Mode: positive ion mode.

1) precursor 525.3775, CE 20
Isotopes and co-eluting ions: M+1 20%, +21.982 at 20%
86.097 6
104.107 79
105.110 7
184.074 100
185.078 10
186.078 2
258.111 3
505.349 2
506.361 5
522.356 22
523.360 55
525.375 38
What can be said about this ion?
Ion formula C26H55NO7P+; adduct and structure open. Class: Glycerophospholipids. What was isolated is the M+1 isotope of that ion. tR 6.1 min.

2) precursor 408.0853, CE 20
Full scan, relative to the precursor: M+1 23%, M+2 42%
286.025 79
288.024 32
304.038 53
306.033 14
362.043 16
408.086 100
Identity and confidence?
C19H19ClNO7+; most likely C19H18ClNO7 as [M+H]+. No structure assigned. tR 6.3 min.
Peaks:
- 304.038 C15H11ClNO4+
- 306.033 C18H9ClNO2+
- 362.043 C17H13ClNO6+
- 408.086 C19H19ClNO7+ precursor
Possible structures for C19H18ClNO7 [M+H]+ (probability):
- 0.45 CCOC(=O)c1c(COCC(=O)O)nc(C)c(C(=O)O)c1-c1ccccc1Cl
- 0.55 not listed

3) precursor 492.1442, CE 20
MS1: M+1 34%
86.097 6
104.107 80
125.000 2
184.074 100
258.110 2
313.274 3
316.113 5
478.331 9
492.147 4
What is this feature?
Low-mass fragments fit 104.107 C5H14NO+, 86.097 C5H12N+. Often a marker: 104.107 (choline); isomers are possible. Candidate ion formulas, none certain: C30H22NO6+ (score 0.19, explains 75%). tR 6.6 min.

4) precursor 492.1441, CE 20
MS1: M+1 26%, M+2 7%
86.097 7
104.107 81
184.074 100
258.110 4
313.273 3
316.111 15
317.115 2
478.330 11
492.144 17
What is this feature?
Losses from the precursor: C6H8O6 to 316.111. Low-mass fragments fit 104.107 C5H14NO+, 86.097 C5H12N+. Often a marker: 104.107 (choline); isomers are possible. Candidate ion formulas, none certain: C23H27NO9P+ (score 0.15, explains 83%). tR 6.7 min.

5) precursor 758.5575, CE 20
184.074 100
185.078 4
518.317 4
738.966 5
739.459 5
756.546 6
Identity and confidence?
Candidate ion formulas, none certain: C43H77NNaO8+ (score 0.09, explains 79%). tR 6.9 min.

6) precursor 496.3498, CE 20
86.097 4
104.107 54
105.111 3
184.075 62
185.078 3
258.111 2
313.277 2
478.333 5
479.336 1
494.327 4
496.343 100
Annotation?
Low-mass fragments fit 104.107 C5H14NO+, 86.097 C5H12N+. Often a marker: 104.107 (choline); isomers are possible. tR 7.4 min.

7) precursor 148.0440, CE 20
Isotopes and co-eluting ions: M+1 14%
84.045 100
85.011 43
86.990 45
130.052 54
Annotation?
C5H10NO2S+; most likely C5H9NO2S as [M+H]+. No structure assigned. A better scan would help confirm this. tR 7.5 min.
Peaks:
- 84.045 C4H6NO+
- 85.011 C4H5S+
- 86.990 C3H3OS+

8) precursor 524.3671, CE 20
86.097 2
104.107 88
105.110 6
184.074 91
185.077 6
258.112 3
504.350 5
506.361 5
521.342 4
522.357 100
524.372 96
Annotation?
Ion formula C26H55NO7P+; adduct and structure open. A better scan would help confirm this. tR 7.6 min.
Peaks:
- 104.107 C5H14NO+
- 184.074 C5H15NO4P+
- 506.361 C26H53NO6P+
- 524.372 C26H55NO7P+ precursor

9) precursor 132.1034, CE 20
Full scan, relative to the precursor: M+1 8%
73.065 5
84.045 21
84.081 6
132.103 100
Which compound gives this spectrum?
Ion formula C6H14NO2+; adduct and structure open. A better scan would help confirm this. tR 7.9 min.
Peaks:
- 73.065 C4H9O+
- 84.045 C4H6NO+
- 84.081 C5H10N+
- 132.103 C6H14NO2+ precursor
Possible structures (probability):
- 0.21 Ethyl crotonate, CC=CC(=O)OCC as [M+NH4]+
- 0.03 5,6-dimethyl-1,3-oxazinan-4-ol, CC1OCNC(O)C1C as [M+H]+
- 0.76 not listed

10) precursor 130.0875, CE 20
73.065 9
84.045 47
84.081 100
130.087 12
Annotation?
C6H12NO2+; most likely C6H11NO2 as [M+H]+. No structure assigned. The spectrum may be mixed. tR 7.9 min.
Peaks:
- 73.065 C4H9O+
- 84.045 C4H6NO+
- 84.081 C5H10N+
- 130.087 C6H12NO2+ precursor
Possible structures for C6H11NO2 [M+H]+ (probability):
- 0.11 cycloleucine, NC1(C(=O)O)CCCC1
- 0.05 Isonipecotic acid, O=C(O)C1CCNCC1
- 0.03 Pipecolic acid, O=C(O)C1CCCCN1
- 0.81 not listed

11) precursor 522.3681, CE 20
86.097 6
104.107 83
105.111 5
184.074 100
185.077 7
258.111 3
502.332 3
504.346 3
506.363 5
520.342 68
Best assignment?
Low-mass fragments fit 104.107 C5H14NO+, 86.097 C5H12N+. Often a marker: 104.107 (choline); isomers are possible. tR 7.9 min.

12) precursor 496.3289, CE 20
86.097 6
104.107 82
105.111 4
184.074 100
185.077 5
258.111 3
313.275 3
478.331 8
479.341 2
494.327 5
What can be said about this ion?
Low-mass fragments fit 104.107 C5H14NO+, 86.097 C5H12N+. Often a marker: 104.107 (choline); isomers are possible. tR 8.0 min.

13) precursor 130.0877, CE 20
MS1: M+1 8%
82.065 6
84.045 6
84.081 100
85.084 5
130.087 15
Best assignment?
Tentatively Pipecolic acid, O=C(O)C1CCCCN1 (C6H11NO2, [M+H]+). tR 8.0 min.
Peaks:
- 82.065 C5H8N+
- 84.045 C4H6NO+
- 84.081 C5H10N+
- 130.087 C6H12NO2+ precursor
Possible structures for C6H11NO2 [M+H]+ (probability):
- 0.68 Pipecolic acid, O=C(O)C1CCCCN1
- 0.32 not listed

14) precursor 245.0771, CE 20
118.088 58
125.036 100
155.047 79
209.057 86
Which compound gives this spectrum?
Tentatively Pseudouridine, O=c1[nH]cc(C2OC(CO)C(O)C2O)c(=O)[nH]1 (C9H12N2O6, [M+H]+). tR 8.2 min.
Peaks:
- 125.036 C5H5N2O2+
- 155.047 C6H7N2O3+
- 209.057 C9H9N2O4+
Possible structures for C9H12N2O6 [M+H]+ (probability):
- 0.58 Pseudouridine, O=c1[nH]cc(C2OC(CO)C(O)C2O)c(=O)[nH]1
- 0.08 5-(3,4,5-trihydroxyoxan-2-yl)-1H-pyrimidine-2,4-dione, O=c1[nH]cc(C2OCC(O)C(O)C2O)c(=O)[nH]1
- 0.34 not listed

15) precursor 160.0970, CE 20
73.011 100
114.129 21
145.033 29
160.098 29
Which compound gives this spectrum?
Ion formula C7H14NO3+; adduct and structure open. A better scan would help confirm this. Some main peaks are unassigned, so the spectrum may be mixed. tR 8.5 min.

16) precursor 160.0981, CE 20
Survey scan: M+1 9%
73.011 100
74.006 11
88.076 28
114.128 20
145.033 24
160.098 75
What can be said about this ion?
Ion formula C7H14NO3+; adduct and structure open. A better scan would help confirm this. Some main peaks are unassigned, so the spectrum may be mixed. tR 8.5 min.

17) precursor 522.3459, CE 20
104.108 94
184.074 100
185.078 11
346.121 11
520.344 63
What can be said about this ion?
Tentative composition C26H51NO7P+. What was isolated is the M+2 isotope of that ion. tR 8.5 min.

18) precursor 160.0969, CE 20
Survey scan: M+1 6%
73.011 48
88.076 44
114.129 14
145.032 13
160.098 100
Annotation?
Ion formula C7H14NO3+; adduct and structure open. A better scan would help confirm this. tR 8.6 min.

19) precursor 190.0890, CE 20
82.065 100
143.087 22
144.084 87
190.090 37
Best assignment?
C8H16NO2S+; most likely C8H15NO2S as [M+H]+. No structure assigned. tR 8.8 min.
Peaks:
- 82.065 C5H8N+
- 144.084 C7H14NS+
- 190.090 C8H16NO2S+ precursor

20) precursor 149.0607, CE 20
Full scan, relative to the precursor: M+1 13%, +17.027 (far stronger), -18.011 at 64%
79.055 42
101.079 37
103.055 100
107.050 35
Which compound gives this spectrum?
C9H9O2+; most likely C9H8O2 as [M+H]+. No structure assigned. tR 8.9 min.
Peaks:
- 79.055 C6H7+
- 103.055 C8H7+
- 107.050 C7H7O+
Possible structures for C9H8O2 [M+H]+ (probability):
- 0.12 3,3a-dihydrocyclohepta[b]furan-2-one, O=C1CC2C=CC=CC=C2O1
- 0.05 Cinnamic acid, O=C(O)C=Cc1ccccc1
- 0.83 not listed

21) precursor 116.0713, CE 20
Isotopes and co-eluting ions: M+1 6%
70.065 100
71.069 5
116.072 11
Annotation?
Likely Proline, O=C(O)C1CCCN1 or a close isomer (C5H9NO2, [M+H]+). tR 8.9 min.
Peaks:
- 70.065 C4H8N+
- 116.072 C5H10NO2+ precursor
Possible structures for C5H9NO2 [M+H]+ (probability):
- 0.46 Proline, O=C(O)C1CCCN1
- 0.54 not listed

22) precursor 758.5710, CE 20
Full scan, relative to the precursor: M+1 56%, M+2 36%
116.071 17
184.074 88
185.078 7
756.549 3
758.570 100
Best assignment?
Tentative composition C42H81NO8P+. tR 9.0 min.
Peaks:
- 116.071 C5H10NO2+
- 184.074 C5H15NO4P+
- 758.570 C42H81NO8P+ precursor

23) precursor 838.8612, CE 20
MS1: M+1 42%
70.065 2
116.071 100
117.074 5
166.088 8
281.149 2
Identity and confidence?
Likely multiply charged ion. This ion alone may not settle the call. tR 9.0 min.

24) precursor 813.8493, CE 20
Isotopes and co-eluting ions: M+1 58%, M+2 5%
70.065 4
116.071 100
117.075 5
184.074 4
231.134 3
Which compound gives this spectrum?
Likely multiply charged ion. This ion alone may not settle the call. tR 9.0 min.

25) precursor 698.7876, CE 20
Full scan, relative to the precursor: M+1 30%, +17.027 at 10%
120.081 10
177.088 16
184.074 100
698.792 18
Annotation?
Likely multiply charged ion. This ion alone may not settle the call. tR 9.0 min.

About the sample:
Species: Homo sapiens
Acquired on: Bruker Impact II QqTOF
Material: serum
Clinical group: compensated NAFLD-related cirrhosis
Method: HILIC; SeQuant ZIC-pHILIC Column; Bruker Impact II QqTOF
Sample: chromatography: HILIC; SeQuant ZIC-pHILIC Column
Project: Cirrhosis-related metabolomics study
Repository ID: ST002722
